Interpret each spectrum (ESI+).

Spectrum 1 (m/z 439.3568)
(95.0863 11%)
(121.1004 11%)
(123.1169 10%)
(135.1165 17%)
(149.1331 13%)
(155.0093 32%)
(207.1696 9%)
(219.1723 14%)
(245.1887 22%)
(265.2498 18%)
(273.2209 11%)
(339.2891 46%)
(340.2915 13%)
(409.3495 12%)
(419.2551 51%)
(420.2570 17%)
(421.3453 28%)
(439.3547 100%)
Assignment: Tentative composition C30H47O2+. Elutes at 8.8 min.

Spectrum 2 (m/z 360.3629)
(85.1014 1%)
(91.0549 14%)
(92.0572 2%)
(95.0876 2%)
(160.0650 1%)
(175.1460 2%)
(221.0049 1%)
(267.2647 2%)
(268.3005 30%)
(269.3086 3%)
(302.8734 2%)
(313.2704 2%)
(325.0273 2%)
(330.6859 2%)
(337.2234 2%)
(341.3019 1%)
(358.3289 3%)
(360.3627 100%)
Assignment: [M]+ of C25H46N; a weak lead is Cetalkonium, CCCCCCCCCCCCCCCC[N+](C)(C)Cc1ccccc1 or something close to it. Class: Benzene and substituted derivatives. (p = 0.58). Elutes at 9.1 min.
Candidates for C25H46N [M]+, with the chance of each: 58% Cetalkonium, CCCCCCCCCCCCCCCC[N+](C)(C)Cc1ccccc1; 42% none of these
Peak formulas, by exact mass: 85.1014 C6H13+; 91.0549 C7H7+; 268.3005 C18H38N+ loss of C7H8; 360.3627 C25H46N+ (precursor)

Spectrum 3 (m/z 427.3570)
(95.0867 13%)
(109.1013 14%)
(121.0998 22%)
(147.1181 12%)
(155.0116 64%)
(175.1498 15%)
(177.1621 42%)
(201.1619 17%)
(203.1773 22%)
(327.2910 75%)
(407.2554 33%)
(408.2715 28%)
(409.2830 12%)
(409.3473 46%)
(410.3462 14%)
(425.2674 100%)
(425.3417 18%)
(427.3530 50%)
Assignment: Mass differences fit H2O to 409.3473. Fragments with one fitting formula: 109.1013 C8H13+. Formula: undetermined. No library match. Elutes at 9.0 min.

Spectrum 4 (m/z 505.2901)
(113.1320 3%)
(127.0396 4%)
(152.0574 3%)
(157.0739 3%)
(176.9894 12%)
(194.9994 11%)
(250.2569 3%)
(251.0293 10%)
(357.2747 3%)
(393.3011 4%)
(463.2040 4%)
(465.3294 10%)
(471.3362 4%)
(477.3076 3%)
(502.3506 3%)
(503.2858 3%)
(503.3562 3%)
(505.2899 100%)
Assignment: Fragments with one fitting formula: 127.0396 C6H7O3+, 113.1320 C8H17+. Formula: undetermined. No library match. Elutes at 9.0 min.

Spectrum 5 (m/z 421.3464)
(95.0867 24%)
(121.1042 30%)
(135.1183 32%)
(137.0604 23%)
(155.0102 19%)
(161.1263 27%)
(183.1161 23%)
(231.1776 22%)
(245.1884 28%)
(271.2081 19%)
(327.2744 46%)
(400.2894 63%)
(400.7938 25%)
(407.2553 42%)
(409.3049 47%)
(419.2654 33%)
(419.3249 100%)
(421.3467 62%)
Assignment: Ion formula C30H45O+; adduct and structure open. A better scan would help confirm this. Some main peaks are unassigned, so the spectrum may be mixed. Elutes at 8.9 min.

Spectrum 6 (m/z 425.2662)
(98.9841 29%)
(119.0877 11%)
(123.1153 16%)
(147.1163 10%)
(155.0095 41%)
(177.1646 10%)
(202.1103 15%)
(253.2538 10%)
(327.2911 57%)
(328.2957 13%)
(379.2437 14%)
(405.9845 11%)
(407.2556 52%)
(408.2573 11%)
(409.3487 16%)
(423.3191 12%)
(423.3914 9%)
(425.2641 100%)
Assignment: Tentatively the lipid LPA 17:0 (C20H41O7P, [M+H]+). Elutes at 9.0 min.

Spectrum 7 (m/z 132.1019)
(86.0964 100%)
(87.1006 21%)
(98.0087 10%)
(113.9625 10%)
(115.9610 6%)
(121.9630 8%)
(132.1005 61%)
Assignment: [M+H]+ of C6H13NO2; a weak lead is Leucine, CC(C)CC(N)C(=O)O or something close to it. Class: Carboxylic acids and derivatives. (p = 0.61). Elutes at 9.0 min.
Candidates for C6H13NO2 [M+H]+, with the chance of each: 61% Leucine, CC(C)CC(N)C(=O)O; 7% Isoleucine, CCC(C)C(N)C(=O)O; 32% none of these
Peak formulas, by exact mass: 86.0964 C5H12N+ loss of CH2O2; 132.1005 C6H14NO2+ (precursor)

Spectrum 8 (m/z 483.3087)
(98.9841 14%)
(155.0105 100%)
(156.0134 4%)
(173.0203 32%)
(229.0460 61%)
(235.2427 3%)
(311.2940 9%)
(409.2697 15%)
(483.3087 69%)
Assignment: Tentative composition C23H48O8P+. Another ion of the same compound would help confirm this. (p = 0.69). Elutes at 9.0 min.
Peak formulas, by exact mass: 98.9841 H4O4P+; 155.0105 C3H8O5P+; 173.0203 C3H10O6P+; 229.0460 C6H14O7P+; 311.2940 C20H39O2+; 409.2697 C20H42O6P+ loss of C3H6O2; 483.3087 C23H48O8P+ (precursor)

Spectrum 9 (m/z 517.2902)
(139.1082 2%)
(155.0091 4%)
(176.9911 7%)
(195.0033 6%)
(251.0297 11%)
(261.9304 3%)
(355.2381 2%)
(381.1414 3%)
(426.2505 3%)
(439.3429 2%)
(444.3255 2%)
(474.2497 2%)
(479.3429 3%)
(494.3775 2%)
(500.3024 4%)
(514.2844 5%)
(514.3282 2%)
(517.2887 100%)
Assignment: Tentative composition C24H47NaO8P+. A better scan would help confirm this. Elutes at 8.8 min.

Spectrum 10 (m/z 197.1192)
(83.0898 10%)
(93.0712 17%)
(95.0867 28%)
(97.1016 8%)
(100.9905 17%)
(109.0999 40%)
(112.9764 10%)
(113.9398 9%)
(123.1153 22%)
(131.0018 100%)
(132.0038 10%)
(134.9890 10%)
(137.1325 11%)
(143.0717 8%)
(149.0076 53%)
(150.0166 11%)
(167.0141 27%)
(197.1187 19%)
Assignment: Fragments with one fitting formula: 137.1325 C10H17+, 97.1016 C7H13+. Formula: undetermined. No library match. Elutes at 9.0 min.

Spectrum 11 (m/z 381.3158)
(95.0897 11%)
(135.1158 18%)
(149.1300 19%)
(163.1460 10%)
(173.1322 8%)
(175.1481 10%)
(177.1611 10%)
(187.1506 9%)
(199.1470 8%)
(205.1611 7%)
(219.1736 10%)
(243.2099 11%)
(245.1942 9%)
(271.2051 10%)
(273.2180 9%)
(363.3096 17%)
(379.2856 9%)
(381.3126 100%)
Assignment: Tentative composition C27H41O+. A better scan would help confirm this. Elutes at 8.9 min.

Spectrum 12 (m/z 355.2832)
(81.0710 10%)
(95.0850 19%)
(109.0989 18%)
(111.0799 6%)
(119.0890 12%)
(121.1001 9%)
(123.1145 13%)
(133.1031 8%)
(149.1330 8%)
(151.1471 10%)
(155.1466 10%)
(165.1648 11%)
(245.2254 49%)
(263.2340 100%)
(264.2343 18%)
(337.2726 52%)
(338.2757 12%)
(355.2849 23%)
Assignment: Ion formula C21H39O4+; adduct and structure open. A better scan would help confirm this. Some main peaks are unassigned, so the spectrum may be mixed. Elutes at 9.0 min.

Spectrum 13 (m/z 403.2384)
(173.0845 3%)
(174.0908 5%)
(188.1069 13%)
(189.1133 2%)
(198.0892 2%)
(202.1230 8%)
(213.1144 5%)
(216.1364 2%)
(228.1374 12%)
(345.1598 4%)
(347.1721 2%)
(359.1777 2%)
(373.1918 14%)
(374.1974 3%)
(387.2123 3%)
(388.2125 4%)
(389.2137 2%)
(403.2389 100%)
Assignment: Tentative composition C26H31N2O2+. A better scan would help confirm this. (p = 0.67). Elutes at 9.1 min.
Peak formulas, by exact mass: 174.0908 C11H12NO+; 188.1069 C12H14NO+; 202.1230 C13H16NO+; 213.1144 C14H15NO+•; 228.1374 C15H18NO+; 345.1598 C22H21N2O2+ loss of C4H10; 373.1918 C24H25N2O2+ loss of C2H6; 388.2125 C25H28N2O2+•; 403.2389 C26H31N2O2+ (precursor)

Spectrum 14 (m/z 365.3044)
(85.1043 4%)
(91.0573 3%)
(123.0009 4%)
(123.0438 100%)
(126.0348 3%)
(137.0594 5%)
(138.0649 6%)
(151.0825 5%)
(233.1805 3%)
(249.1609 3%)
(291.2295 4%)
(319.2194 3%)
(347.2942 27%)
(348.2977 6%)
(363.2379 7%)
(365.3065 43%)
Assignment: C23H41O3+; most likely C23H40O3 as [M+H]+. No structure assigned. (p = 0.75). Elutes at 8.8 min.
Candidates for C23H40O3 [M+H]+, with the chance of each: 4% Hansfordiol A, CC(O)CCCCCCCCCCCCCCCc1cc(O)cc(O)c1; 4% Isomahubannolide-23, C=C1OC(=O)C(=CCCCCCCCCCCCCCCCCC)C1O; 3% 5-[(2R)-2-hydroxyheptadecyl]benzene-1,3-diol, CCCCCCCCCCCCCCCC(O)Cc1cc(O)cc(O)c1; 89% none of these
Peak formulas, by exact mass: 123.0438 C7H7O2+; 137.0594 C8H9O2+; 347.2942 C23H39O2+ loss of H2O; 365.3065 C23H41O3+ (precursor)

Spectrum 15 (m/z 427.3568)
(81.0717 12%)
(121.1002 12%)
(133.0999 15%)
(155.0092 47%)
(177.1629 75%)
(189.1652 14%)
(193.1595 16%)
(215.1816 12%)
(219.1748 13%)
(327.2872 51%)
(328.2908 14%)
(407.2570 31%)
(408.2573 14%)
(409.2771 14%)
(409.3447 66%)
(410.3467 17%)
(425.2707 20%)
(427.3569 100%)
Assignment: Ion formula C29H47O2+; adduct and structure open. Elutes at 9.0 min.

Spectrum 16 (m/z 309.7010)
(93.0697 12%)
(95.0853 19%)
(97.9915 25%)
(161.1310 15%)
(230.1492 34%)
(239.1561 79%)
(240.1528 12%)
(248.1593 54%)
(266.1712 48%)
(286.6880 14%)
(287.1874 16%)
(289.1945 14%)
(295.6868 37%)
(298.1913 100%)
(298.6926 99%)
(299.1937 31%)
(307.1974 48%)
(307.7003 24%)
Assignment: Fragments with one fitting formula: 95.0853 C7H11+, 93.0697 C7H9+. Formula: undetermined. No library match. Elutes at 8.9 min.

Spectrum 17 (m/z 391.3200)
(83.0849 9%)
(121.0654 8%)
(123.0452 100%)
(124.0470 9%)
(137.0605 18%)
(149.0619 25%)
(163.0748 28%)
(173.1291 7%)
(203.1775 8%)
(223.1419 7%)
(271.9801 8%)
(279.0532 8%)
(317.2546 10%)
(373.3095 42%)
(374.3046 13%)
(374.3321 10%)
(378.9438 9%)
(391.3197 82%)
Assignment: Tentative composition C25H43O3+. Elutes at 9.1 min.

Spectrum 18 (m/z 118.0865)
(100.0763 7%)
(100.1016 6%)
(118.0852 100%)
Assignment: Tentative composition C5H12NO2+. A better scan would help confirm this. (p = 0.73). Elutes at 9.0 min.
Peak formulas, by exact mass: 100.0763 C5H10NO+ loss of H2O; 118.0852 C5H12NO2+ (precursor)

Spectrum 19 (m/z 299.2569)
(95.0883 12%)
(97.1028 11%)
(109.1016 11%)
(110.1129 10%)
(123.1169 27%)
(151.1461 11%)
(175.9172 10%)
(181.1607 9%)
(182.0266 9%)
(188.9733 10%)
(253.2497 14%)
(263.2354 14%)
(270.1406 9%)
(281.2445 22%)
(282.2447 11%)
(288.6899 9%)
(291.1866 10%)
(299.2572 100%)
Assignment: Ion formula C18H35O3+; adduct and structure open. Elutes at 8.8 min.

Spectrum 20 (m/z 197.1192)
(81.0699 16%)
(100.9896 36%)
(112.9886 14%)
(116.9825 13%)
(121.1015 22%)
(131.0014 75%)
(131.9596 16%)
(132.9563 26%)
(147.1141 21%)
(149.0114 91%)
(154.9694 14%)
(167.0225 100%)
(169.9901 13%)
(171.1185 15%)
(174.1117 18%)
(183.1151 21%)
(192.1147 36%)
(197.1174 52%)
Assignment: Fragments with one fitting formula: 121.1015 C9H13+, 81.0699 C6H9+. Formula: undetermined. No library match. Elutes at 9.1 min.

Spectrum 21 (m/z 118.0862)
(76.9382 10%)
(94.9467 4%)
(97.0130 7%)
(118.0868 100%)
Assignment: Tentative composition C5H12NO2+. Elutes at 9.0 min.

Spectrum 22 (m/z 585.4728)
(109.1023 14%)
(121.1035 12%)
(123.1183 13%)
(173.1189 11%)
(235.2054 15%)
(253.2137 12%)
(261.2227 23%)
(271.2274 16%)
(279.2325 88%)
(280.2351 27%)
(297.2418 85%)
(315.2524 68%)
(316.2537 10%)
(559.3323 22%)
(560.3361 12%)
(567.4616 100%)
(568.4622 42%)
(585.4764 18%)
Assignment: Tentative composition C34H65O7+. Elutes at 8.8 min.
Peak formulas, by exact mass: 235.2054 C16H27O+; 261.2227 C18H29O+; 271.2274 C16H31O3+; 279.2325 C18H31O2+; 297.2418 C18H33O3+; 315.2524 C18H35O4+; 567.4616 C34H63O6+ loss of H2O; 585.4764 C34H65O7+ (precursor)

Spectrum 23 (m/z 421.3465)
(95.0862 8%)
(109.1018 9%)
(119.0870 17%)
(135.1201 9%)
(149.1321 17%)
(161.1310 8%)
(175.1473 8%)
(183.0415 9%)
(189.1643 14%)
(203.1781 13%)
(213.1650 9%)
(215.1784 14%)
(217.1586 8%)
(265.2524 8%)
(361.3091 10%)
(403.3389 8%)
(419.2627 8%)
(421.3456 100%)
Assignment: Ion formula C30H45O+; adduct and structure open. A better scan would help confirm this. Elutes at 8.9 min.

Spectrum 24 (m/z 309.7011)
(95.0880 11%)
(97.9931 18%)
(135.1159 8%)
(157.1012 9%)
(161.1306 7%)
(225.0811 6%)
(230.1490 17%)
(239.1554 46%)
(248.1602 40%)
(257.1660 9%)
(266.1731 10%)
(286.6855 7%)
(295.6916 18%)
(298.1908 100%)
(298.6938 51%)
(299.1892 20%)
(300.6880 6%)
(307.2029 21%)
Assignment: Formula: undetermined. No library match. Elutes at 8.9 min.

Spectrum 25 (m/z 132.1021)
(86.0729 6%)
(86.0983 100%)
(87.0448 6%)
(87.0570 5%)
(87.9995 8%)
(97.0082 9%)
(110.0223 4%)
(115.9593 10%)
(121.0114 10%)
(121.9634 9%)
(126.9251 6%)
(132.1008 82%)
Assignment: Tentative composition C6H14NO2+. Elutes at 9.0 min.

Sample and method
Organism or sample type: Mus musculus
Mass spectrometer: maXis
Time: 6 months
Strain: C57Bl/6
Antibiotics: none
Treatment: normal chow diet
Extract: ethanol-water (9:1)
Material: feces
Genotype: wild type
Method: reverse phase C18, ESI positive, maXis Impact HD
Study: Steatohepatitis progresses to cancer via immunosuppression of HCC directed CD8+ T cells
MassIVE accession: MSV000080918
